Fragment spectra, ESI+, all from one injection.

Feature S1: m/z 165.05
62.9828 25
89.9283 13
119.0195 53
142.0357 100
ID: Likely magnesium adduct ion: MgC6H9N2O2+. A better scan would help confirm this. Confidence 0.92. Elutes at 27.9 min.

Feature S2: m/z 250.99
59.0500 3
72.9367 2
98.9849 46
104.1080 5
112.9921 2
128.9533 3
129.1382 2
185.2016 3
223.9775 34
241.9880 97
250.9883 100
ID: Likely inorganic or metal-containing ion. Confidence 0.80. Elutes at 28.0 min.

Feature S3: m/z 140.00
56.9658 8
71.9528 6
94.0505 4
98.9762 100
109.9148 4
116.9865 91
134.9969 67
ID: Likely inorganic or metal-containing ion. Confidence 0.80. Elutes at 28.0 min.

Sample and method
Organism or sample type: Mesorhizobium_sp
MS platform: Q Exactive
Preparation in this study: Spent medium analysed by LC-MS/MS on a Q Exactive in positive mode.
Strain: URHA0056
Treatment: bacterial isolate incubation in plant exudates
Method: Q Exactive, positive mode, LC-MS/MS
Material: spent medium
Dataset: Avena isolates exudates uptake
Accession: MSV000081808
